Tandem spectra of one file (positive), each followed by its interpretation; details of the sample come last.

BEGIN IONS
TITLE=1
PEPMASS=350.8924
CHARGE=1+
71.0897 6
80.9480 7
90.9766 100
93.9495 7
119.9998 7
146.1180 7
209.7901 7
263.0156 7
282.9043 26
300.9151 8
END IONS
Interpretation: Likely inorganic or metal-containing ion. It comes off at 5.7 min.

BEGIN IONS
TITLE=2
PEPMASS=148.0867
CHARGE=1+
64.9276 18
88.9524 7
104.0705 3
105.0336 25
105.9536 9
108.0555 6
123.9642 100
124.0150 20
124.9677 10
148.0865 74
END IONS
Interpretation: Ion formula probably C8H10N3+. Another ion of the same compound would help confirm this. It comes off at 5.2 min.

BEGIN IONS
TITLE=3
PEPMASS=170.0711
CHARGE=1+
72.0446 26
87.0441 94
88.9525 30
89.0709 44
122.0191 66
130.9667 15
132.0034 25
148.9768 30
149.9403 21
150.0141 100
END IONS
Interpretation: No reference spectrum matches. No formula scored well. It comes off at 5.3 min.

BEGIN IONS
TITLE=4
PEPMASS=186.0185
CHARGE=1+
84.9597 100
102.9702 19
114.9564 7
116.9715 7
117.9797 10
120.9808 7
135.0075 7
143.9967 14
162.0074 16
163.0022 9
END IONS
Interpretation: Reads as calcium adduct ion (CaC4H8N3O3+). It comes off at 5.5 min.

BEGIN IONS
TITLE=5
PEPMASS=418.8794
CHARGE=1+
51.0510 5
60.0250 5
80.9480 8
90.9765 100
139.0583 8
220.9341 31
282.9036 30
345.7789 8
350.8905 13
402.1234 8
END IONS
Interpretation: Likely inorganic or metal-containing ion. It comes off at 5.8 min.

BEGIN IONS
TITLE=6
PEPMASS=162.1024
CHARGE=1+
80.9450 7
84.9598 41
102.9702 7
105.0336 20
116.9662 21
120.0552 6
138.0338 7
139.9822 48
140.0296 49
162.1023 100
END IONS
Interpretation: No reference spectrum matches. No formula scored well. Mass differences fit C3H6 to 120.0552. It comes off at 5.7 min.

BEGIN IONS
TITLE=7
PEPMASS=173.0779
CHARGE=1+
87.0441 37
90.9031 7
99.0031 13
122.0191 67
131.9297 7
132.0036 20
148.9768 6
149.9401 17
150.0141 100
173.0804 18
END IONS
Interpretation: Ion formula probably C6H14NaO4+. The call may need more than this one scan. Much of the strong signal is not assigned to this ion. It comes off at 5.4 min.

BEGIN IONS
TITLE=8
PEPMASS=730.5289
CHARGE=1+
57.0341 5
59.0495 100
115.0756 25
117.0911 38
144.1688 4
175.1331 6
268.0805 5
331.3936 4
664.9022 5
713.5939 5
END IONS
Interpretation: Ion formula probably C36H76NO13+. It comes off at 6.0 min.
Peaks: 57.0341 C3H5O+; 59.0495 C3H7O+; 115.0756 C6H11O2+; 117.0911 C6H13O2+; 175.1331 C9H19O3+; 268.0805 C12H14NO6+
Possible structures for C36H72O13 [M+NH4]+ (probability): CC(O)COC(C)COC(C)COC(C)COC(C)COC(C)COC(C)COC(C)COC(C)COC(C)COC(C)COCC1CO1 (in silico): 0.12; something else: 0.88

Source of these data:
Acquired on: Q Exactive
Study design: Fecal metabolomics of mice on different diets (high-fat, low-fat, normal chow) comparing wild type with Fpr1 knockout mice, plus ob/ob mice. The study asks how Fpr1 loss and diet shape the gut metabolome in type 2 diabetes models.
Sample metadata: run type: blank
Title: SEED - Fpr1
Repository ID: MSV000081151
